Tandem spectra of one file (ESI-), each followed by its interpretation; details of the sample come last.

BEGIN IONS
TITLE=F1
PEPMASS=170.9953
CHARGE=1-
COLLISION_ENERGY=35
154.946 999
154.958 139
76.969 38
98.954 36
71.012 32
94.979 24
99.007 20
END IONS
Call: Reads as inorganic or metal-containing ion. Elutes at 563 s.

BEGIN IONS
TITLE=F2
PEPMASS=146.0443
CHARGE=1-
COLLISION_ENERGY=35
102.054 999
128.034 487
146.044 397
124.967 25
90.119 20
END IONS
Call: Composition C5H8NO4-; not identified further. A better scan would help confirm this. Elutes at 580 s.

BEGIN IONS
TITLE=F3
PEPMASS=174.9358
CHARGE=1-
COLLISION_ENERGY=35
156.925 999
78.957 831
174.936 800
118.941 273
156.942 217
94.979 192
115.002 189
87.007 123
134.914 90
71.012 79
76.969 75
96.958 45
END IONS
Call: Reads as inorganic or metal-containing ion. Elutes at 600 s.

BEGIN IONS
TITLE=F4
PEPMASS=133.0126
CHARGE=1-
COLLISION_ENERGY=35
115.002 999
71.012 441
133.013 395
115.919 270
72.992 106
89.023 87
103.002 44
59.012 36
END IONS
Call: Precursor loses H2O to 115.002, C2H4O2 to 72.992. Elutes at 567 s.

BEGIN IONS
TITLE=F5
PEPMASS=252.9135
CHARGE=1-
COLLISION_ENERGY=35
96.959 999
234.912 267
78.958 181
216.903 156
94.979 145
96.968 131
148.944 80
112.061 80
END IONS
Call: Reads as inorganic or metal-containing ion. A better scan would help confirm this. Elutes at 600 s.

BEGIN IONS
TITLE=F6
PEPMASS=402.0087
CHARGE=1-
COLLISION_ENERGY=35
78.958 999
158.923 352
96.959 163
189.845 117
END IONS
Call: Tentatively Cytidine 5'-diphosphate, N=c1ccn(C2OC(COP(=O)(O)OP(=O)(O)O)C(O)C2O)c(O)n1 (C9H15N3O11P2, [M-H]-). Elutes at 600 s.

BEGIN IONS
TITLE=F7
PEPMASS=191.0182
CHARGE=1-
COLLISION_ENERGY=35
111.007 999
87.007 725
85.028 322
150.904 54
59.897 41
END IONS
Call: Composition C6H7O7-; not identified further. A better scan would help confirm this. Some main peaks are unassigned, so the spectrum may be mixed. Elutes at 580 s.

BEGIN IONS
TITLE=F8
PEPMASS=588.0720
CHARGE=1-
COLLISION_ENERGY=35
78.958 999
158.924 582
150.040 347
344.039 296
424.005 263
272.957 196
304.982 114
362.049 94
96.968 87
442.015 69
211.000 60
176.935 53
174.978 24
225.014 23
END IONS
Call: Composition C16H24N5O15P2-; not identified further. Some main peaks are unassigned, so the spectrum may be mixed. Elutes at 590 s.

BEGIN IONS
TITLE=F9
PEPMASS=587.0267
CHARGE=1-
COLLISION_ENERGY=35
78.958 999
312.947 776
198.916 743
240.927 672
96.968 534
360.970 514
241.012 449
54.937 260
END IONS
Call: Reads as inorganic or metal-containing ion. Elutes at 550 s.

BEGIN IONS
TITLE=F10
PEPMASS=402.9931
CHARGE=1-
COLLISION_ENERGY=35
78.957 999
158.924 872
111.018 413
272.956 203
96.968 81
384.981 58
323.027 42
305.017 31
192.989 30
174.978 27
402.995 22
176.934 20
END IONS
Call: [M-H]- of C9H14N2O12P2, probably Uridine 5'-diphosphate, O=c1ccn(C2OC(COP(=O)(O)OP(=O)(O)O)C(O)C2O)c(=O)[nH]1. Some main peaks are unassigned, so the spectrum may be mixed. Elutes at 570 s.

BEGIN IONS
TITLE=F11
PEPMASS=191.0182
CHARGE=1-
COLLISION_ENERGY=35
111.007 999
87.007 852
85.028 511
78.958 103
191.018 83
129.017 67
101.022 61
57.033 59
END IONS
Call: Ion formula probably C6H7O7-. A better scan would help confirm this. Some main peaks are unassigned, so the spectrum may be mixed. Elutes at 557 s.

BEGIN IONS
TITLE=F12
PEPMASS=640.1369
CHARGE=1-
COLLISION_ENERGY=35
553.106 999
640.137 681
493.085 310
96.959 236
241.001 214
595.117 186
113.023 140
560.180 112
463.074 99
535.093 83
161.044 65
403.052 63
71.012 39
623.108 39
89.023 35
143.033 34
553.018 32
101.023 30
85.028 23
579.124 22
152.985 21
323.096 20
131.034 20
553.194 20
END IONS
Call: Ion formula probably C20H34NO20S-. Elutes at 593 s.
Peaks: 241.001: C6H9O8S-; 535.093: C20H23O17- (H11NO3S lost); 560.180: C20H34NO17- (SO3 lost); 595.117: C19H31O19S- (CH3NO lost); 640.137: precursor

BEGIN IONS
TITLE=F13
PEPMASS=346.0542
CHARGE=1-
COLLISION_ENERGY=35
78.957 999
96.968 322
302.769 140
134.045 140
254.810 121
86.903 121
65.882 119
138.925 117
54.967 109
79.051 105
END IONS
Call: Ion formula probably C10H13N5O7P-. A better scan would help confirm this. Some main peaks are unassigned, so the spectrum may be mixed. Elutes at 580 s.

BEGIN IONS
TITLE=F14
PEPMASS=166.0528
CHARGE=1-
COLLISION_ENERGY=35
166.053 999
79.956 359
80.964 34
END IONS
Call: Ion formula probably C7H9N3P-. Possibly formed in the source. Elutes at 573 s.

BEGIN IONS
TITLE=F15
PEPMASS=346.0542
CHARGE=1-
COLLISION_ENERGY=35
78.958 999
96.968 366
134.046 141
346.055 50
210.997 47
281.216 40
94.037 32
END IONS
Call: Composition C10H13N5O7P-; not identified further. A better scan would help confirm this. Some main peaks are unassigned, so the spectrum may be mixed. Elutes at 557 s.

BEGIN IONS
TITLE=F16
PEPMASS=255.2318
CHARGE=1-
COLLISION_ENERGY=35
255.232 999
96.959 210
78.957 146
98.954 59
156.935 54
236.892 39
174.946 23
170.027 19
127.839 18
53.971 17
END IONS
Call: Composition C16H31O2-; not identified further. Elutes at 584 s.

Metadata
Organism or sample type: Mus musculus
MS platform: Thermo Q Exactive Orbitrap
Method: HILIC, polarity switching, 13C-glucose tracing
Material: placenta
Genotype: wild type
Sample: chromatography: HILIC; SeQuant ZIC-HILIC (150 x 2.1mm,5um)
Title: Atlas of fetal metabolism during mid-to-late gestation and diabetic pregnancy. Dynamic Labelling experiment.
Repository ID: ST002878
